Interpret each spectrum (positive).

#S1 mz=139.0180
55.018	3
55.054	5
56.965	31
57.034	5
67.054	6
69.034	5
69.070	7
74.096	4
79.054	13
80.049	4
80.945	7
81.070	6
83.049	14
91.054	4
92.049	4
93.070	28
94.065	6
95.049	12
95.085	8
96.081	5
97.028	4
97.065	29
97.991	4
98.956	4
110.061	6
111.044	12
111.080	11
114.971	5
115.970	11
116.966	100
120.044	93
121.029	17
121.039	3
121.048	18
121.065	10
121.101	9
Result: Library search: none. Formula: undetermined. tR 2.9 min.

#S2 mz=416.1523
58.065	12	C3H8N+
69.034	4	C4H5O+
81.070	2
83.049	2	C5H7O+
100.076	2
111.044	4	C6H7O2+
119.085	2
123.117	5	C9H15+
129.055	2	C6H9O3+
134.097	5	C9H12N+
143.082	2
145.050	2	C6H9O4+
168.063	18	C6H11NNaO3+
171.149	2
189.076	2
189.102	2
199.144	2
202.107	12	C9H16NO4+
211.058	4	C8H12NaO5+
216.123	8	C10H18NO4+
238.155	2
256.181	2
271.079	52	C10H16NaO7+
272.082	4
302.150	2
306.019	2
312.170	6
356.132	7	C14H23NNaO8+ loss of C2H4O2
416.153	100	precursor
Result: Tentative composition C16H27NNaO10+. (p = 0.63). tR 2.9 min.

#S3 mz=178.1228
55.018	2
58.065	14	C3H8N+
79.054	2	C6H7+ loss of C5H9NO
81.070	3	C6H9+ loss of C5H7NO
88.022	3
91.054	10	C7H7+ loss of C4H9NO
93.070	2	C7H9+ loss of C4H7NO
95.049	10	C6H7O+ loss of C5H9N
105.070	9	C8H9+ loss of C3H7NO
106.065	2	C7H8N+ loss of C4H8O
107.049	2	C7H7O+ loss of C4H9N
107.086	2	C8H11+ loss of C3H5NO
109.065	2	C7H9O+ loss of C4H7N
119.049	37	C8H7O+ loss of C3H9N
119.086	4	C9H11+ loss of C2H5NO
120.053	2
122.096	3	C8H12N+ loss of C3H4O
132.081	3	C9H10N+ loss of C2H6O
133.065	15	C9H9O+ loss of C2H7N
133.101	8	C10H13+ loss of CH3NO
135.044	3
135.080	2
136.076	4	C8H10NO+ loss of C3H6
137.060	7
138.055	2
147.044	2
149.060	6
150.091	17	C9H12NO+ loss of C2H4
151.075	4
155.975	2
160.039	4
160.075	7
161.060	49
161.095	3	C11H13O+ loss of NH3
161.132	2
178.122	100	precursor
Result: Composition C11H16NO+; not identified further. (p = 0.96). tR 3.0 min.
Structure candidates for C11H16NO [M]+, most likely first: 0.25 (2-formylphenyl)methyl-trimethylazanium, C[N+](C)(C)Cc1ccccc1C=O; 0.04 trimethyl(phenacyl)azanium, C[N+](C)(C)CC(=O)c1ccccc1; 0.03 (3-formylphenyl)methyl-trimethylazanium, C[N+](C)(C)Cc1cccc(C=O)c1; 0.68 something else

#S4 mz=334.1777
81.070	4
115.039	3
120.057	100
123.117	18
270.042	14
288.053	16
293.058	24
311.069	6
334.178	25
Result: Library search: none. Candidate ion formulas, none certain: C15H29NO5P+, score 0.25. Fragments with one fitting formula: 123.117 C9H15+. tR 3.0 min.

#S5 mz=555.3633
58.065	32	C3H8N+
81.070	3	C6H9+
84.081	38	C5H10N+
110.097	3	C7H12N+
115.039	2	C5H7O3+
123.117	19	C9H15+
140.143	20	C9H18N+
159.065	5	C7H11O4+
166.159	21	C11H20N+
202.107	4	C9H16NO4+
216.123	38	C10H18NO4+
217.126	2
242.138	3	C12H20NO4+
298.201	57	C16H28NO4+
299.204	5
341.243	6	C18H33N2O4+
416.227	4	C20H34NO8+
423.321	23	C24H43N2O4+
424.325	3
555.363	100	precursor
Result: Likely formula C29H50N2O8 ([M+H]+, ion C29H51N2O8+). (p = 0.90). tR 3.0 min.

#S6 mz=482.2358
81.070	3
84.081	94	C5H10N+
85.084	3
110.096	7	C7H12N+
123.117	30	C9H15+
145.050	4
166.159	56	C11H20N+
184.169	3
242.139	3
298.201	67	C16H28NO4+
299.204	6
328.211	100	C17H30NO5+
329.214	12
482.233	74	precursor
Result: Likely formula C22H37NO9 ([M+Na]+, ion C22H37NNaO9+). Another ion of the same compound would help confirm this. (p = 0.78). tR 3.0 min.

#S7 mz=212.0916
57.034	4	C3H5O+
57.070	100	C4H9+
69.034	4	C4H5O+
70.065	36	C4H8N+
71.049	4	C4H7O+
81.034	5	C5H5O+
81.070	6	C6H9+
83.086	4	C6H11+
85.065	17	C5H9O+
86.096	40
93.070	5	C7H9+
95.086	6	C7H11+
98.060	10	C5H8NO+
107.085	5	C8H11+
111.044	5	C6H7O2+
123.044	7	C7H7O2+ loss of C3H7NO2
128.034	13	C5H6NO3+ loss of C5H8O
133.101	4
137.060	7	C8H9O2+ loss of C2H5NO2
140.034	6	C6H6NO3+ loss of C4H8O
150.091	10	C9H12NO+ loss of CH2O3
151.073	10
152.070	5	C8H10NO2+ loss of C2H4O2
153.055	12	C8H9O3+ loss of C2H5NO
156.065	5	C7H10NO3+ loss of C3H4O
166.122	23
168.102	25	C9H14NO2+ loss of CO2
169.086	13	C9H13O3+ loss of HNCO
170.081	33	C8H12NO3+ loss of C2H2O
171.066	7	C8H11O4+ loss of C2H3N
183.149	9
193.122	6
194.081	9	C10H12NO3+ loss of H2O
194.117	41
195.101	5
212.093	12	precursor
Result: Likely formula C10H13NO4 ([M+H]+, ion C10H14NO4+). (p = 0.85). tR 3.0 min.

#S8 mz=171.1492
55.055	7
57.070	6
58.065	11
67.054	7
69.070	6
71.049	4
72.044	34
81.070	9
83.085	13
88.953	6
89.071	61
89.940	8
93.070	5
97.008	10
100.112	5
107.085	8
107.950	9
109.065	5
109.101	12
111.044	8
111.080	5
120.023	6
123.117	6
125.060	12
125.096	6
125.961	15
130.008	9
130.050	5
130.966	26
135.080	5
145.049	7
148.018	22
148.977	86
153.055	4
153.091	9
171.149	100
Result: Tentative composition C9H19N2O+. tR 3.0 min.

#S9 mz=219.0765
56.965	3
81.070	4
95.086	3
100.039	6	C4H6NO2+
105.070	3
107.086	5	C8H11+
109.101	3
113.059	3
119.085	3
121.101	5
130.065	4
131.051	4
131.073	100	C9H9N+•
132.076	5
135.117	4
145.101	3
151.073	4
159.092	3
159.117	5
160.063	17	C9H8N2O+•
160.076	5	C10H10NO+ loss of CHNO2
173.083	29
173.096	6
174.089	3
176.090	3
177.066	20	C9H9N2O2+ loss of C2H2O
191.070	6
201.052	4
201.091	4
201.164	6
202.073	11	C11H10N2O2+•
219.077	11	precursor
Result: Likely formula C11H10N2O3 ([M+H]+, ion C11H11N2O3+). (p = 0.80). tR 3.0 min.

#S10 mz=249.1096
81.070	2
93.070	2
106.086	4
124.073	4
147.081	2
148.039	5
148.075	6
151.073	2
162.091	2
189.055	3
190.086	4
203.104	58	C11H16NaO2+ loss of CH2O2
204.104	5
205.084	2
207.113	3
208.096	27
209.080	5
217.049	5
231.062	2
231.136	3
232.060	3
249.109	100	precursor
Result: Likely formula C12H18O4 ([M+Na]+, ion C12H18NaO4+). Another ion of the same compound would help confirm this. (p = 0.88). tR 3.0 min.

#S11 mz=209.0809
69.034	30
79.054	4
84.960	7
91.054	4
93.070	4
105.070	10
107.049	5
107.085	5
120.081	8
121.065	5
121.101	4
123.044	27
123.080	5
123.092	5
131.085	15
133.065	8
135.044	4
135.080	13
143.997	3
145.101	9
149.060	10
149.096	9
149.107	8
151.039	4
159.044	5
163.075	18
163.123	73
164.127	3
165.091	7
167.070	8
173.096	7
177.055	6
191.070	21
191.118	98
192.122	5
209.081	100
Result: Composition C11H13O4+; not identified further. tR 3.0 min.

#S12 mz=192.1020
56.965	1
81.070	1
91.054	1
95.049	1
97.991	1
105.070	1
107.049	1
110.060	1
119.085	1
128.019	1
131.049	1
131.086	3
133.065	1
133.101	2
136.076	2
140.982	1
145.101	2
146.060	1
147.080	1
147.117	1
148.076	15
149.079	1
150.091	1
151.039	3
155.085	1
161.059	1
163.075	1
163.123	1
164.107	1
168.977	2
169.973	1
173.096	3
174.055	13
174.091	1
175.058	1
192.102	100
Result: Composition C11H14NO2+; not identified further. tR 3.0 min.

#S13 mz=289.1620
151.073	79
165.088	98
166.093	3
195.099	100	C7H11N6O+ loss of C3H10O3
196.102	4
227.125	6	C8H15N6O2+ loss of C2H6O2
257.135	5	C9H17N6O3+ loss of CH4O
Result: [M+H]+ of C10H20N6O4; best candidate, uncertain: COCN(CO)c1nc(N)nc(N(COC)COC)n1. Class: Organooxygen compounds. (p = 0.50). tR 3.0 min.
Structure candidates for C10H20N6O4 [M+H]+, most likely first: 0.50 COCN(CO)c1nc(N)nc(N(COC)COC)n1; 0.13 COCNc1nc(NCOC)nc(N(CO)COC)n1; 0.37 something else

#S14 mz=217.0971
62.060	4	C2H8NO+
70.065	7	C4H8N+
72.044	25	C3H6NO+
95.086	5
100.039	100	C4H6NO2+
105.070	11	C8H9+
116.107	5
118.065	27	C8H8N+ loss of C4H5NO2
120.081	6	C8H10N+ loss of C4H3NO2
128.951	5
130.065	11	C9H8N+ loss of C3H5NO2
130.122	5
133.065	12	C9H9O+ loss of C3H4N2O
157.076	18	C10H9N2+ loss of C2H4O2
158.060	19	C10H8NO+ loss of C2H5NO
159.066	6
159.117	4
161.059	11	C10H9O2+ loss of C2H4N2
161.096	7	C11H13O+ loss of CN2O
170.064	5
171.056	5	C10H7N2O+ loss of C2H6O
171.091	4	C11H11N2+ loss of CH2O2
172.112	7
174.103	5
175.087	59	C10H11N2O+ loss of C2H2O
176.972	22
185.061	5
189.054	19
189.090	9
194.943	4
194.983	10
198.058	8
198.112	8
199.042	4
207.065	69
208.069	6
Result: [M+H]+ of C12H12N2O2; best candidate, uncertain: N-Acetyl-beta-oxotryptamine, CC(=O)NCC(=O)c1c[nH]c2ccccc12. Class: Indoles and derivatives. (p = 0.67). tR 3.0 min.
Structure candidates for C12H12N2O2 [M+H]+, most likely first: 0.67 N-Acetyl-beta-oxotryptamine, CC(=O)NCC(=O)c1c[nH]c2ccccc12; 0.04 N-[(1S)-1-(1H-indol-3-yl)-2-oxoethyl]acetamide, CC(=O)NC(C=O)c1c[nH]c2ccccc12; 0.29 something else

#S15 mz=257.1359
102.091	5	C5H12NO+
123.117	5
151.073	94
163.073	10	C6H7N6+ loss of C3H10O3
165.088	100	C6H9N6+ loss of C3H8O3
193.138	3
195.099	38	C7H11N6O+ loss of C2H6O2
Result: Tentative composition C9H17N6O3+. (p = 0.64). tR 3.1 min.
Structure candidates for C9H16N6O3 [M+H]+, most likely first: 0.11 COCNc1nc(NCC=O)nc(NCOC)n1; 0.05 N-[4,6-bis(methoxymethylamino)-1,3,5-triazin-2-yl]acetamide, COCNc1nc(NCOC)nc(NC(C)=O)n1; 0.84 something else

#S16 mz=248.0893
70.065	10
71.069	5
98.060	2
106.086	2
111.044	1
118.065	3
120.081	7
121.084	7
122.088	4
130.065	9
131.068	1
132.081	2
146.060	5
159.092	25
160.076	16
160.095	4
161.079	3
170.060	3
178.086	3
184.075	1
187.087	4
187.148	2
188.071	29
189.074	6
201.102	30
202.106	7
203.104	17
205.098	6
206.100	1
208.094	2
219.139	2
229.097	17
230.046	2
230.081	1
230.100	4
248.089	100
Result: Tentative composition C11H15NNaO4+. This scan alone may not settle the call. tR 3.1 min.

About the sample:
Source: Alternaria
Instrument: Q Exactive
Run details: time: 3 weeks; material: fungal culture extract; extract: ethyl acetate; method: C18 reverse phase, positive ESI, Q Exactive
Title: Chemical and Genetic Fungal Diversity
